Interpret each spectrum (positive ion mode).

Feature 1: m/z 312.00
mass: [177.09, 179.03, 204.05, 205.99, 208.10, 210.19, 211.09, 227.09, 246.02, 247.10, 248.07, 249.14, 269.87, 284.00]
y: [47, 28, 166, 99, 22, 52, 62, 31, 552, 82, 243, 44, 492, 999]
Reads as inorganic or metal-containing ion. This scan alone may not settle the call. Estimated probability 0.78. Retention 55.1 min. CE 35.

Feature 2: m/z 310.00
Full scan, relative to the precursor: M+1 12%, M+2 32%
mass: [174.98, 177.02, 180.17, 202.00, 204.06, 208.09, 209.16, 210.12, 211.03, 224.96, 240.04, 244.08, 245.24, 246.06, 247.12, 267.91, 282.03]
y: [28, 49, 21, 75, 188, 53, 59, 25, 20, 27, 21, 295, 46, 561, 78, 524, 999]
Reads as inorganic or metal-containing ion. This scan alone may not settle the call. Estimated probability 0.78. Retention 55.1 min. CE 35.

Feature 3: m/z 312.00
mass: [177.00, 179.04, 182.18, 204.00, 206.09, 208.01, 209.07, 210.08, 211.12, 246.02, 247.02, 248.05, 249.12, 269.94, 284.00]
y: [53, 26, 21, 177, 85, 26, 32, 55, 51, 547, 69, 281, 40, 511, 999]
Reads as inorganic or metal-containing ion. This scan alone may not settle the call. Estimated probability 0.78. Retention 55.1 min. CE 35.

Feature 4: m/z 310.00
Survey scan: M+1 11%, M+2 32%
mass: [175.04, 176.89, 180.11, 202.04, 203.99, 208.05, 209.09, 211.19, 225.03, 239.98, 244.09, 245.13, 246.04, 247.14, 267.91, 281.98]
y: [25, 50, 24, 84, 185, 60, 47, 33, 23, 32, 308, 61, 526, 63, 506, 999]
Reads as inorganic or metal-containing ion. This scan alone may not settle the call. Estimated probability 0.78. Retention 55.2 min. CE 35.

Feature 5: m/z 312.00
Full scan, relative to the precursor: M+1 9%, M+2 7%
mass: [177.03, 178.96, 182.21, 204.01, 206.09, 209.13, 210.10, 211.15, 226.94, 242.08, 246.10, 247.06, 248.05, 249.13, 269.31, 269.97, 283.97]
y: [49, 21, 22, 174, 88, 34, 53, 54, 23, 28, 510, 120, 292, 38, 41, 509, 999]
Reads as inorganic or metal-containing ion. This scan alone may not settle the call. Estimated probability 0.78. Retention 55.2 min. CE 35.

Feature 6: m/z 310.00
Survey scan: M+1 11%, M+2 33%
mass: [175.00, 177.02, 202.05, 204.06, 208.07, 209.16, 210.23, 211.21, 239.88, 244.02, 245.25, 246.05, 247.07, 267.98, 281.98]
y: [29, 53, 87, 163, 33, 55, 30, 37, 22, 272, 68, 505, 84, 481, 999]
Reads as inorganic or metal-containing ion. This scan alone may not settle the call. Estimated probability 0.78. Retention 55.2 min. CE 35.

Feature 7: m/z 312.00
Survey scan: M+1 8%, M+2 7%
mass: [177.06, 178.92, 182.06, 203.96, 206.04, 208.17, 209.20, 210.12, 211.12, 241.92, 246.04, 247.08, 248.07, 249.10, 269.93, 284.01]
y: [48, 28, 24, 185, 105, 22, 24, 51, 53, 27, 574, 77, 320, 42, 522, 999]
Reads as inorganic or metal-containing ion. This scan alone may not settle the call. Estimated probability 0.78. Retention 55.2 min. CE 35.

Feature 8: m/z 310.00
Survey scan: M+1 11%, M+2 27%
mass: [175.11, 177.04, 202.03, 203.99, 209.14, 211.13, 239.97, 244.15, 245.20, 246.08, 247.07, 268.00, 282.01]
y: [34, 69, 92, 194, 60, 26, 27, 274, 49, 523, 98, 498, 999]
Reads as inorganic or metal-containing ion. This scan alone may not settle the call. Estimated probability 0.78. Retention 55.2 min. CE 35.

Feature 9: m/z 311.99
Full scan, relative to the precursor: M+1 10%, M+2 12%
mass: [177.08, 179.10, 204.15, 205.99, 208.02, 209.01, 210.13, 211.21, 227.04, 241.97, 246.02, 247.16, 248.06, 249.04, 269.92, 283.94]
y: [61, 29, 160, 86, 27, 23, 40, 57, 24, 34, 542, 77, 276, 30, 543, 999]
Reads as inorganic or metal-containing ion. This scan alone may not settle the call. Estimated probability 0.78. Retention 55.2 min. CE 35.

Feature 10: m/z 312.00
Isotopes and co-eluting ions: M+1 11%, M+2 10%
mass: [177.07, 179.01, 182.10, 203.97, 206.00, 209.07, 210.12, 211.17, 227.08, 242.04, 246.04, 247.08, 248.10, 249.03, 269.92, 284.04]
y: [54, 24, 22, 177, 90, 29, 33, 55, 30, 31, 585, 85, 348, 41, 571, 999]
Reads as inorganic or metal-containing ion. This scan alone may not settle the call. Estimated probability 0.78. Retention 55.2 min. CE 35.

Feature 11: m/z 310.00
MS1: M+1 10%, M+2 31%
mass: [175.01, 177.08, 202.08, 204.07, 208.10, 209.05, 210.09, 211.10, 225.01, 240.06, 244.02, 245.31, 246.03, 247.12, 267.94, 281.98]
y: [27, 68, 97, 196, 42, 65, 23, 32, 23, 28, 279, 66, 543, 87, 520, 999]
Reads as inorganic or metal-containing ion. This scan alone may not settle the call. Estimated probability 0.78. Retention 55.3 min. CE 35.

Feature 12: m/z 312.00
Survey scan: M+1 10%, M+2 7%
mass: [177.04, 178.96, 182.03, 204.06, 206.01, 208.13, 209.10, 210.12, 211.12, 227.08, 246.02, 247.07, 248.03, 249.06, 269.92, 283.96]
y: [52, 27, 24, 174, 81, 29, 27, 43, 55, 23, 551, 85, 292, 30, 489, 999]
Reads as inorganic or metal-containing ion. This scan alone may not settle the call. Estimated probability 0.78. Retention 55.3 min. CE 35.

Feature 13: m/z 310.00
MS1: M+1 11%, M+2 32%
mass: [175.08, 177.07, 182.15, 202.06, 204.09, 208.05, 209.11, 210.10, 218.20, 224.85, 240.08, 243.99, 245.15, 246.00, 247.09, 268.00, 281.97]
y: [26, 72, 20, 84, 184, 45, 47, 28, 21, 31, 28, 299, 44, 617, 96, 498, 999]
Reads as inorganic or metal-containing ion. This scan alone may not settle the call. Estimated probability 0.78. Retention 55.3 min. CE 35.

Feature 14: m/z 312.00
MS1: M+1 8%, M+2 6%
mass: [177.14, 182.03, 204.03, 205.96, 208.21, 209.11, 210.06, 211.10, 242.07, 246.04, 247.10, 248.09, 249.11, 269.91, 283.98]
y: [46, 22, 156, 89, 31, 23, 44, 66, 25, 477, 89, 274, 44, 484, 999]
Reads as inorganic or metal-containing ion. This scan alone may not settle the call. Estimated probability 0.78. Retention 55.3 min. CE 35.

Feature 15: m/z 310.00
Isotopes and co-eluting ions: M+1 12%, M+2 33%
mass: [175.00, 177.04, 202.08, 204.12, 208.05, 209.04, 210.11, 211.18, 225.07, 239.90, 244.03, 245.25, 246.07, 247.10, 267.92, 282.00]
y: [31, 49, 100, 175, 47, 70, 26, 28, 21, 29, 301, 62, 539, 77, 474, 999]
Reads as inorganic or metal-containing ion. This scan alone may not settle the call. Estimated probability 0.78. Retention 55.3 min. CE 35.

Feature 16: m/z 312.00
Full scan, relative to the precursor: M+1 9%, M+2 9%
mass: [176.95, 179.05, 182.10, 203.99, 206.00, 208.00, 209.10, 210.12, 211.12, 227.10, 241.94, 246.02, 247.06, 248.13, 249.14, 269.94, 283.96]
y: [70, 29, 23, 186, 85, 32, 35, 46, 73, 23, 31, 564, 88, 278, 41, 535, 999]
Reads as inorganic or metal-containing ion. Estimated probability 0.80. Retention 55.3 min. CE 35.

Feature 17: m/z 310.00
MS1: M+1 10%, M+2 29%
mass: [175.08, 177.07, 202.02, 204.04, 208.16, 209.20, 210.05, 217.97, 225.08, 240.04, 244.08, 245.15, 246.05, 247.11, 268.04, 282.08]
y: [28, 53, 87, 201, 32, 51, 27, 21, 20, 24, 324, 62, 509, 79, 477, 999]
Reads as inorganic or metal-containing ion. This scan alone may not settle the call. Estimated probability 0.78. Retention 55.3 min. CE 35.

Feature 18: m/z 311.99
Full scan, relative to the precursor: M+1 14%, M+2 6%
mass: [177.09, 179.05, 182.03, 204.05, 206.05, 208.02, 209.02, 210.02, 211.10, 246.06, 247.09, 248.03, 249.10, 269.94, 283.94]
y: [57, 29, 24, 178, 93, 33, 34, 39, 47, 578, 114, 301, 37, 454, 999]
Reads as inorganic or metal-containing ion. This scan alone may not settle the call. Estimated probability 0.78. Retention 55.3 min. CE 35.

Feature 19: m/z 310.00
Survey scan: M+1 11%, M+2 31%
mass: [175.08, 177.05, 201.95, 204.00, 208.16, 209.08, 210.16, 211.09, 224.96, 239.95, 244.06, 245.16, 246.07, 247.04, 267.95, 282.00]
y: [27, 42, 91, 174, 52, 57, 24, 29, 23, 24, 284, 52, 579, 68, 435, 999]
Reads as inorganic or metal-containing ion. This scan alone may not settle the call. Estimated probability 0.78. Retention 55.4 min. CE 35.

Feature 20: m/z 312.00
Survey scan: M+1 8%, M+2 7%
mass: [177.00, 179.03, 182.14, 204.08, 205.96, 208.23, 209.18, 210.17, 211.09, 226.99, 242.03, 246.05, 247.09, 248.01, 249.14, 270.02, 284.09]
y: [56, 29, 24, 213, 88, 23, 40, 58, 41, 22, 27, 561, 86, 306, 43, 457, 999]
Reads as inorganic or metal-containing ion. This scan alone may not settle the call. Estimated probability 0.78. Retention 55.4 min. CE 35.

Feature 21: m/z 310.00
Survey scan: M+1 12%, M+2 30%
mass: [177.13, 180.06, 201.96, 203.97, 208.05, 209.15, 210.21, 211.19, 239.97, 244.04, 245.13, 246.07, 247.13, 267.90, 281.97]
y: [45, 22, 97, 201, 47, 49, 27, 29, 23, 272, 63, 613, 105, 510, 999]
Reads as inorganic or metal-containing ion. This scan alone may not settle the call. Estimated probability 0.78. Retention 55.4 min. CE 35.

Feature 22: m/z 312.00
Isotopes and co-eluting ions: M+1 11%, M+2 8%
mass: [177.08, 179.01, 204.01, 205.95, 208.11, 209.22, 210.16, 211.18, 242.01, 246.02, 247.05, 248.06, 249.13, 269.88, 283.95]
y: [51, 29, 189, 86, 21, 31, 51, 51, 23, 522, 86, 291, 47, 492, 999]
Reads as inorganic or metal-containing ion. This scan alone may not settle the call. Estimated probability 0.78. Retention 55.4 min. CE 35.

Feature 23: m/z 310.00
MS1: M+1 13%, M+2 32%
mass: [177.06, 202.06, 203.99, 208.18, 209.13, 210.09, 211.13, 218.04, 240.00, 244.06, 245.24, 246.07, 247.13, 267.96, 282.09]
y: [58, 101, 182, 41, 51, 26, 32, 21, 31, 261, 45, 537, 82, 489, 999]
Reads as inorganic or metal-containing ion. This scan alone may not settle the call. Estimated probability 0.78. Retention 55.4 min. CE 35.

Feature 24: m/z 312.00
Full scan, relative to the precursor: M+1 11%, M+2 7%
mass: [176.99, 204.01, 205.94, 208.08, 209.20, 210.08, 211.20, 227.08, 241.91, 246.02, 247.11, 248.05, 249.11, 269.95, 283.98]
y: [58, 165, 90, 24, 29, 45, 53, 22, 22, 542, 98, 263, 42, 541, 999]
Reads as inorganic or metal-containing ion. This scan alone may not settle the call. Estimated probability 0.78. Retention 55.4 min. CE 35.

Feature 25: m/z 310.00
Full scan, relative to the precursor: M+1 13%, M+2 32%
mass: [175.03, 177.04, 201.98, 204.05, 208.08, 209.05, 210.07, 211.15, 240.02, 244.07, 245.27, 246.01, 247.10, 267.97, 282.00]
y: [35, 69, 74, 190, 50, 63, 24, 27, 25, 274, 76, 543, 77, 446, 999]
Reads as inorganic or metal-containing ion. This scan alone may not settle the call. Estimated probability 0.78. Retention 55.4 min. CE 35.

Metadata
The study covers: Solanum lycopersicum, Solanum peruvianum, Solanum pennellii, Solanum galapagense
Acquired on: LTQ-FT (Thermo Fisher Scientific)
This injection: tissue: fruit; organism: Solanum peruvianum; cultivar: LA0372
Dataset: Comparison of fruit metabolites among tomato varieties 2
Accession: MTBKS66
